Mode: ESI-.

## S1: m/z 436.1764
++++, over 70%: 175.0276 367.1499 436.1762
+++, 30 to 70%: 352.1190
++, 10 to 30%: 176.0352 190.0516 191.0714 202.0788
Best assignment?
Ion formula probably C25H26NO6-.
Peak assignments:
- 175.0276 C9H5NO3-•
- 176.0352 C9H6NO3-
- 190.0516 C10H8NO3-
- 191.0714 C11H11O3-
- 352.1190 C20H18NO5-
- 436.1762 C25H26NO6- precursor

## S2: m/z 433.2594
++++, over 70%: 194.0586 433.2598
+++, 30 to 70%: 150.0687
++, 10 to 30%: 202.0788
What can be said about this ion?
Ion formula probably C25H37O6-. Likely class: Prenol lipids.
Peak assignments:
- 150.0687 C9H10O2-•
- 194.0586 C10H10O4-•
- 433.2598 C25H37O6- precursor

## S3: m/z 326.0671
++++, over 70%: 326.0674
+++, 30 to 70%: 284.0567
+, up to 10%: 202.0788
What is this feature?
C17H12NO6-; most likely C17H13NO6 as [M-H]-. No structure assigned.
Peak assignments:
- 284.0567 C15H10NO5-
- 326.0674 C17H12NO6- precursor

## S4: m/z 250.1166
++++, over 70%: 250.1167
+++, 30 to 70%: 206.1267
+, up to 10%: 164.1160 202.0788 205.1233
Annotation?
The ion is C14H17O4-. What was isolated is the M+1 isotope of that ion.

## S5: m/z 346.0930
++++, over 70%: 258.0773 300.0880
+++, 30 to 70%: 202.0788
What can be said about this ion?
The ion is C17H16NO7-.
Peak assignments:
- 258.0773 C14H12NO4-
- 300.0880 C16H14NO5-

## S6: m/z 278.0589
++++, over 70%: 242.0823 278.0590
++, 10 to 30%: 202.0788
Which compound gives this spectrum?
C14H13ClNO3-; most likely C14H14ClNO3 as [M-H]-. No structure assigned.
Peak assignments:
- 242.0823 C14H12NO3-
- 278.0590 C14H13ClNO3- precursor

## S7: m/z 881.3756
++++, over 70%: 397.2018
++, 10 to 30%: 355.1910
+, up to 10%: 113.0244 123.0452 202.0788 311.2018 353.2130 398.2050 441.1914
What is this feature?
Small ions: 123.0452 C7H7O2-, 113.0244 C5H5O3-. No formula scored well. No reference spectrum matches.

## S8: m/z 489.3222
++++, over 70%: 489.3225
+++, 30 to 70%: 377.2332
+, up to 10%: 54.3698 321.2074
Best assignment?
The ion is C29H45O6-. This scan alone may not settle the call.
Peak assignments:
- 321.2074 C19H29O4-
- 377.2332 C22H33O5-
- 489.3225 C29H45O6- precursor

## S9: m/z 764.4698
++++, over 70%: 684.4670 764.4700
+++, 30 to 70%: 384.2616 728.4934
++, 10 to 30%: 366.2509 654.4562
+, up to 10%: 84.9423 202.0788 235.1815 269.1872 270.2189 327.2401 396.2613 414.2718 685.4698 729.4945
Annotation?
C35H67ClN7O9-; most likely C35H67N7O9 as [M+Cl]-. No structure assigned.
Peak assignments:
- 235.1815 C14H23N2O-
- 270.2189 C14H28N3O2-
- 384.2616 C18H34N5O4-
- 728.4934 C35H66N7O9-
- 764.4700 C35H67ClN7O9- precursor

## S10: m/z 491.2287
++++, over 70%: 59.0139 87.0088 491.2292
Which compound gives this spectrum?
Ion formula probably C26H35O9-.
Peak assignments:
- 59.0139 C2H3O2-
- 87.0088 C3H3O3-
- 491.2292 C26H35O9- precursor

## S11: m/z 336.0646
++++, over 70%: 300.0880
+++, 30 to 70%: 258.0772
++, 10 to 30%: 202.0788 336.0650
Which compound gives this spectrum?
C16H15ClNO5-; most likely C16H15NO5 as [M+Cl]-. No structure assigned.
Peak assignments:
- 258.0772 C14H12NO4-
- 300.0880 C16H14NO5-
- 336.0650 C16H15ClNO5- precursor

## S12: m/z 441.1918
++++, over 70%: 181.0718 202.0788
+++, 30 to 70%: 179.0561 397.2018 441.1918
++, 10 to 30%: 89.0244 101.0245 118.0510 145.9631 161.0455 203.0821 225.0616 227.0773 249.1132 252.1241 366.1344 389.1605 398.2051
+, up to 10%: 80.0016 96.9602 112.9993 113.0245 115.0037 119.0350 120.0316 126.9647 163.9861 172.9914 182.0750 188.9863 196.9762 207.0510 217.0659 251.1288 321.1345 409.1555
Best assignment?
The ion is C25H29O7-. This scan alone may not settle the call.
Peak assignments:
- 89.0244 C3H5O3-
- 101.0245 C4H5O3-
- 113.0245 C5H5O3-
- 115.0037 C4H3O4-
- 161.0455 C6H9O5-
- 179.0561 C6H11O6-
- 181.0718 C6H13O6-
- 207.0510 C7H11O7-
- 217.0659 C16H9O-
- 249.1132 C14H17O4-
- 251.1288 C14H19O4-
- 321.1345 C17H21O6-
- 389.1605 C21H25O7-
- 397.2018 C24H29O5-
- 441.1918 C25H29O7- precursor

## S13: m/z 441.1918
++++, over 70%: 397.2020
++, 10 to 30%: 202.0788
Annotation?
The ion is C25H29O7-.
Peak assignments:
- 397.2020 C24H29O5-

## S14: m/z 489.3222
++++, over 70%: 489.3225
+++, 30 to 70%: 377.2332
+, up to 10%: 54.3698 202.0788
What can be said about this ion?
The ion is C29H45O6-. Likely class: Steroids and steroid derivatives.
Peak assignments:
- 377.2332 C22H33O5-
- 489.3225 C29H45O6- precursor

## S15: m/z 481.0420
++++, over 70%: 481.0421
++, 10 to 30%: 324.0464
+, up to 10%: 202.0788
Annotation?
C24H17O7S2-; most likely C24H18O7S2 as [M-H]-. No structure assigned. Likely class: Benzene and substituted derivatives. This scan alone may not settle the call.
Peak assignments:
- 324.0464 C18H12O4S-•
- 481.0421 C24H17O7S2- precursor
Ranked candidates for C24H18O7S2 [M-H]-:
- O=S(=O)(c1ccc(O)cc1)c1ccc(Oc2ccc(S(=O)(=O)c3ccc(O)cc3)cc2)cc1 0.48
- O=S(=O)(c1ccc(Oc2ccc(S(=O)(=O)c3ccccc3O)cc2)cc1)c1ccccc1O 0.03
- something else 0.49

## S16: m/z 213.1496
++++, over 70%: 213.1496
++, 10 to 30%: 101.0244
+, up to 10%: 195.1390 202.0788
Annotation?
C12H21O3-; most likely C12H22O3 as [M-H]-. No structure assigned.
Peak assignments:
- 101.0244 C4H5O3-
- 195.1390 C12H19O2-
- 213.1496 C12H21O3- precursor
